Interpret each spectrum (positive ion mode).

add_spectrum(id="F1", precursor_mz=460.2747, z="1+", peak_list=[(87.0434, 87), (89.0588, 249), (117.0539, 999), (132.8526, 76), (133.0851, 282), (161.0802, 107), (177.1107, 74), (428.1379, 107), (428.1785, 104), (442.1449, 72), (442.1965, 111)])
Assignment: Likely COC(=O)COCCOCCOCCOCCOCCOCCOCCOCCO (C19H38O11, [M+NH4]+). Class: Carboxylic acids and derivatives. Eluted at 4.1 min.
Peak assignments: 87.0434 = C4H7O2+; 89.0588 = C4H9O2+; 117.0539 = C5H9O3+; 133.0851 = C6H13O3+; 161.0802 = C7H13O4+; 177.1107 = C8H17O4+
Possible structures for C19H38O11 [M+NH4]+ (probability): COC(=O)COCCOCCOCCOCCOCCOCCOCCOCCO: 72%; O=C(O)CCOCCOCCOCCOCCOCCOCCOCCOCCO: 5%; something else: 23%

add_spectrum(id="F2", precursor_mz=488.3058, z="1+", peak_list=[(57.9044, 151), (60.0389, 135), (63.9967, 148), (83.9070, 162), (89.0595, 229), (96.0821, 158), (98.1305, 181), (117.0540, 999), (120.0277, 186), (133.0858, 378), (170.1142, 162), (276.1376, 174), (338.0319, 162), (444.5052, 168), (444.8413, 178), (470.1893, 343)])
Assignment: Composition C21H46NO11+; not identified further. A better scan would help confirm this. Eluted at 4.1 min.

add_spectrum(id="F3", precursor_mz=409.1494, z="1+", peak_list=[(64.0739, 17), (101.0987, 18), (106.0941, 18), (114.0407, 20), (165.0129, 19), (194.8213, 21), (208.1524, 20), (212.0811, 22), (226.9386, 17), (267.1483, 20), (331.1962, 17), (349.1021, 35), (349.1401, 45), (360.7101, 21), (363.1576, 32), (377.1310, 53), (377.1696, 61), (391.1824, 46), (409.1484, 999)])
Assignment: Composition C20H25O9+; not identified further. A better scan would help confirm this. Eluted at 4.2 min.

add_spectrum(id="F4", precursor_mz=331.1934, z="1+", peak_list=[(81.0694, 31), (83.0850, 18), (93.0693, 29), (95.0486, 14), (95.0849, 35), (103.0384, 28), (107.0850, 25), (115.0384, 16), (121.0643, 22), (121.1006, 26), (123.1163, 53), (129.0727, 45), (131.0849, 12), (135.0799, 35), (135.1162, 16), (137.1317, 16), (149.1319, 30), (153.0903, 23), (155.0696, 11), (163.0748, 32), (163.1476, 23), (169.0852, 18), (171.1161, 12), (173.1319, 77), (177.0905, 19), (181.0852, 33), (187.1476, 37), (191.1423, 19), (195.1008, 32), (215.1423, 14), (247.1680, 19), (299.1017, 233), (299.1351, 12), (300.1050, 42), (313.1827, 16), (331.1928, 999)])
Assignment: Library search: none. Formula: undetermined. Small ions: 173.1319 C13H17+, 171.1161 C13H15+, 169.0852 C9H13O3+, 163.1476 C12H19+, 153.0903 C9H13O2+, 149.1319 C11H17+, 137.1317 C10H17+, 135.1162 C10H15+, 131.0849 C10H11+, 123.1163 C9H15+, 121.1006 C9H13+, 121.0643 C8H9O+, 115.0384 C5H7O3+, 107.0850 C8H11+, 103.0384 C4H7O3+, 95.0849 C7H11+, 95.0486 C6H7O+, 93.0693 C7H9+, 83.0850 C6H11+, 81.0694 C6H9+. Eluted at 4.2 min.

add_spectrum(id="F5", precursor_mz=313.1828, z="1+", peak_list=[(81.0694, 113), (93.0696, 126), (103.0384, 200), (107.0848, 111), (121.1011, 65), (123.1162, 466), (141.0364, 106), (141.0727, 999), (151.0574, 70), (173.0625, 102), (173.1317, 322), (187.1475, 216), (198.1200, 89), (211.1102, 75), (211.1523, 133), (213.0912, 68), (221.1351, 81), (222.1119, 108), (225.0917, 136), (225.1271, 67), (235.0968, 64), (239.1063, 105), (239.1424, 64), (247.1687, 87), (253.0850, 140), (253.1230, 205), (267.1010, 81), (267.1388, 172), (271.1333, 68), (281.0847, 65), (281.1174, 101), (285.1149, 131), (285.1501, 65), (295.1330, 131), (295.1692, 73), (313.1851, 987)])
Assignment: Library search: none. Formula candidates: C17H29O3S+, score 0.83. Under C17H29O3S+: fragments: 285.1501 C15H25O3S+, 247.1687 C16H23O2+, 221.1351 C14H21S+, 187.1475 C14H19+, 173.1317 C13H17+, 173.0625 C8H13O2S+, 151.0574 C9H11S+, 141.0727 C8H13S+, 141.0364 C7H9OS+, 123.1162 C9H15+, 121.1011 C9H13+, 107.0848 C8H11+, 103.0384 C4H7O3+, 93.0696 C7H9+, 81.0694 C6H9+. Eluted at 4.2 min.

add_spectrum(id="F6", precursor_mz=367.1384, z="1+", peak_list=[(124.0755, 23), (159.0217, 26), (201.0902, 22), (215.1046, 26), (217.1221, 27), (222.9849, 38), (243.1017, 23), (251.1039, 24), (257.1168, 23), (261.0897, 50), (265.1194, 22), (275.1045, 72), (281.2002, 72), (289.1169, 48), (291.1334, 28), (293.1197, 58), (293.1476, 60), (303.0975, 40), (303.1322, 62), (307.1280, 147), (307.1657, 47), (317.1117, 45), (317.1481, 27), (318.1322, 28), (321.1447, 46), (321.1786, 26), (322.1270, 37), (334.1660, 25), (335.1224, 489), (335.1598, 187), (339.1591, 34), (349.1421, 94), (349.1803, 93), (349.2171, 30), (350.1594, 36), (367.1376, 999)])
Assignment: Ion formula probably C18H23O8+. A better scan would help confirm this. Eluted at 4.3 min.

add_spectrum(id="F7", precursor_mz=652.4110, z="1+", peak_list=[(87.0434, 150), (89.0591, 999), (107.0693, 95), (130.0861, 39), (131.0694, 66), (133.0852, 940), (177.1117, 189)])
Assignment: Likely HO-PEG14-OH, OCCOCCOCCOCCOCCOCCOCCOCCOCCOCCOCCOCCOCCOCCO (C28H58O15, [M+NH4]+). Class: Organooxygen compounds. Eluted at 4.3 min.
Peak assignments: 87.0434 = C4H7O2+; 89.0591 = C4H9O2+; 107.0693 = C4H11O3+; 131.0694 = C6H11O3+; 133.0852 = C6H13O3+; 177.1117 = C8H17O4+
Possible structures for C28H58O15 [M+NH4]+ (probability): HO-PEG14-OH, OCCOCCOCCOCCOCCOCCOCCOCCOCCOCCOCCOCCOCCOCCO: 86%; something else: 14%

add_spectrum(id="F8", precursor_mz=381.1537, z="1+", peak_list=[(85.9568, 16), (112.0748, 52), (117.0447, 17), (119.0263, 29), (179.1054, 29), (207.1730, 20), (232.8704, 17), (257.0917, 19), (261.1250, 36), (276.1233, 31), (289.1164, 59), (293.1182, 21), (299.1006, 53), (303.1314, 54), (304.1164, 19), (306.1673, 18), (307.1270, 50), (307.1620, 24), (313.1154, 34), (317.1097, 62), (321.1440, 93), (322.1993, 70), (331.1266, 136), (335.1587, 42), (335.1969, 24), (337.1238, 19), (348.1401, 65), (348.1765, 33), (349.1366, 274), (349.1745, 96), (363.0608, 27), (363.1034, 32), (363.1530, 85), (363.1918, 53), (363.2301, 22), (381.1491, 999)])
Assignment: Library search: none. Formula: undetermined. Small ions: 117.0447 C7H5N2+, 112.0748 C6H10NO+. Eluted at 4.4 min.

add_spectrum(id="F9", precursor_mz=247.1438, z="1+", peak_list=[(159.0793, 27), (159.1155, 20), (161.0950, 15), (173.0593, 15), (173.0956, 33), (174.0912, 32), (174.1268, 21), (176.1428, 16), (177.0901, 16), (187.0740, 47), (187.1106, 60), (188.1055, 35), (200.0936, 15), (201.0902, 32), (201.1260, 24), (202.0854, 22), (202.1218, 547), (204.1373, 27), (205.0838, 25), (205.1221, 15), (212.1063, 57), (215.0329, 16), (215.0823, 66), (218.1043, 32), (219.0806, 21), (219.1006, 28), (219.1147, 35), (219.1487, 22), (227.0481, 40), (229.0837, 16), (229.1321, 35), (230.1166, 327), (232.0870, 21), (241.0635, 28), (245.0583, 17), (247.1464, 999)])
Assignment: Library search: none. Formula candidates: C14H19N2O2+, score 0.96. If right, neutral C14H18N2O2, [M+H]+. Under C14H19N2O2+: main product ions: 230.1166 C14H16NO2+, 229.1321 C14H17N2O+, 212.1063 C14H14NO+, 204.1373 C13H18NO+, 202.1218 C13H16NO+, 202.0854 C12H12NO2+, 201.0902 C13H13O2+, 188.1055 C12H14NO+, 187.1106 C13H15O+, 187.0740 C12H11O2+, 174.0912 C11H12NO+, 173.0956 C12H13O+, 159.0793 C11H11O+. Mass differences fit NH3 to 230.1166, H2O + NH3 to 212.1063, CH3NO to 202.1218. Eluted at 4.4 min.

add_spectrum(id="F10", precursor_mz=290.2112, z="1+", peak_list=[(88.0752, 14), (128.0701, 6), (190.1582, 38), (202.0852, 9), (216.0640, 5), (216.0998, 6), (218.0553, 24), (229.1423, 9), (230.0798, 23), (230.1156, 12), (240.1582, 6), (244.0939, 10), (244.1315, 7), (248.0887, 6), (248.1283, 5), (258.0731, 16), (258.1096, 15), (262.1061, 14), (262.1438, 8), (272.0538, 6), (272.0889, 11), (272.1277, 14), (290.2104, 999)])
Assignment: Composition C18H28NO2+; not identified further. A better scan would help confirm this. Eluted at 4.4 min.

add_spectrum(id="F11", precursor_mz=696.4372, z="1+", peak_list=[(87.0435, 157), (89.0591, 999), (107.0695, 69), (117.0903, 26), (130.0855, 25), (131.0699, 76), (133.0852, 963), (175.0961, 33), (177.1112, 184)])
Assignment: Likely HO-PEG15-OH, OCCOCCOCCOCCOCCOCCOCCOCCOCCOCCOCCOCCOCCOCCOCCO (C30H62O16, [M+NH4]+). Class: Organooxygen compounds. Eluted at 4.4 min.
Peak assignments: 87.0435 = C4H7O2+; 89.0591 = C4H9O2+; 107.0695 = C4H11O3+; 131.0699 = C6H11O3+; 133.0852 = C6H13O3+; 177.1112 = C8H17O4+
Possible structures for C30H62O16 [M+NH4]+ (probability): HO-PEG15-OH, OCCOCCOCCOCCOCCOCCOCCOCCOCCOCCOCCOCCOCCOCCOCCO: 89%; something else: 11%

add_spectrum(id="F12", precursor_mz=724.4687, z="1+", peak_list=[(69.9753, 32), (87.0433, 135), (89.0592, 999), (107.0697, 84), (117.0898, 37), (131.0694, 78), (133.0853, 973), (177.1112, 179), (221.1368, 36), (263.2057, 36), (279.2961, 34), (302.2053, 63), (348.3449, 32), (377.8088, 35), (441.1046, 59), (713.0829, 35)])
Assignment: Ion formula probably C32H70NO16+. Eluted at 4.4 min.
Peak assignments: 87.0433 = C4H7O2+; 89.0592 = C4H9O2+; 107.0697 = C4H11O3+; 131.0694 = C6H11O3+; 133.0853 = C6H13O3+; 177.1112 = C8H17O4+
Possible structures for C32H66O16 [M+NH4]+ (probability): OCCOCCOCCOCCOCCOCCOCCOCCCCOCCOCCOCCOCCOCCOCCOCCO (in silico): 11%; CCOCCOCCOCCOCCOCCOCCOCCOCCOCCOCCOCCOCCOCCOCCOCCO: 4%; something else: 85%

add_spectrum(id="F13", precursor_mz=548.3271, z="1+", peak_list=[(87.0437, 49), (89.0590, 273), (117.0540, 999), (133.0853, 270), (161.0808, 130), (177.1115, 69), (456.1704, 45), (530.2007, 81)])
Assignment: Likely COC(=O)COCCOCCOCCOCCOCCOCCOCCOCCOCCOCCO (C23H46O13, [M+NH4]+). Class: Carboxylic acids and derivatives. Eluted at 4.5 min.
Peak assignments: 87.0437 = C4H7O2+; 89.0590 = C4H9O2+; 117.0540 = C5H9O3+; 133.0853 = C6H13O3+; 161.0808 = C7H13O4+; 177.1115 = C8H17O4+
Possible structures for C23H46O13 [M+NH4]+ (probability): COC(=O)COCCOCCOCCOCCOCCOCCOCCOCCOCCOCCO: 73%; O=C(O)CCOCCOCCOCCOCCOCCOCCOCCOCCOCCOCCO: 4%; something else: 23%

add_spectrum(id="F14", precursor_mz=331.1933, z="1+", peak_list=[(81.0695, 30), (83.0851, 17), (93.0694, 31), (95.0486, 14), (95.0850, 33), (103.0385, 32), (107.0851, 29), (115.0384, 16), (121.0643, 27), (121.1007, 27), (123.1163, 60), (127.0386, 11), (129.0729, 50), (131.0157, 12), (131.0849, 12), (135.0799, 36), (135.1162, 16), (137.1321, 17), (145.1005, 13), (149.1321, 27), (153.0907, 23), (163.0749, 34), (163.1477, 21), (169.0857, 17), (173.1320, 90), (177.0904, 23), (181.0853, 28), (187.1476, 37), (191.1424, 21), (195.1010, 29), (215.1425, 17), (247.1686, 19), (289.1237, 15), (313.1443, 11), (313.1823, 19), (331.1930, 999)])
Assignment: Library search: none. Formula candidates: C17H31O4S+, score 0.63. If right, neutral C17H30O4S, [M+H]+. Under C17H31O4S+: fragments: 313.1823 C17H29O3S+, 247.1686 C16H23O2+, 215.1425 C15H19O+, 195.1010 C11H15O3+, 191.1424 C13H19O+, 187.1476 C14H19+, 181.0853 C10H13O3+, 177.0904 C11H13O2+, 173.1320 C13H17+, 169.0857 C9H13O3+, 163.1477 C12H19+, 163.0749 C10H11O2+, 153.0907 C9H13O2+, 149.1321 C11H17+, 145.1005 C11H13+, 137.1321 C10H17+, 135.1162 C10H15+, 135.0799 C9H11O+, 131.0849 C10H11+, 131.0157 C5H7O2S+, 129.0729 C7H13S+, 127.0386 C6H7O3+, 123.1163 C9H15+, 121.1007 C9H13+, 121.0643 C8H9O+, 115.0384 C5H7O3+, 107.0851 C8H11+, 103.0385 C4H7O3+, 95.0850 C7H11+, 95.0486 C6H7O+, 93.0694 C7H9+, 83.0851 C6H11+, 81.0695 C6H9+. Mass differences fit H2O to 313.1823. Eluted at 4.6 min.

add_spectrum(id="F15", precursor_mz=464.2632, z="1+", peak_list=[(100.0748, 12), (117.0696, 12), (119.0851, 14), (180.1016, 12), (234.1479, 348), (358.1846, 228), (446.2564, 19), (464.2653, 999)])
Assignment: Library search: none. Formula candidates: C25H38NO7+, score 0.87. If right, neutral C25H37NO7, [M+H]+. Under C25H38NO7+: fragments: 358.1846 C17H28NO7+, 234.1479 C14H20NO2+, 119.0851 C9H11+. Eluted at 4.6 min.

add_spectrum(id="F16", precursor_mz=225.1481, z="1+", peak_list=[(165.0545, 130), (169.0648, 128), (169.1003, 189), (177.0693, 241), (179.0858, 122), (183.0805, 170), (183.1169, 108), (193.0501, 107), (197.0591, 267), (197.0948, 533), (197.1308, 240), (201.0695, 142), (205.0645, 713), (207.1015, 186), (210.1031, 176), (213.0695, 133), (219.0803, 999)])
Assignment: Composition C13H21O3+; not identified further. A better scan would help confirm this. Eluted at 4.6 min.

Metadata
Source given for the study: environmental samples
Instrument: LTQ Orbitrap Elite
This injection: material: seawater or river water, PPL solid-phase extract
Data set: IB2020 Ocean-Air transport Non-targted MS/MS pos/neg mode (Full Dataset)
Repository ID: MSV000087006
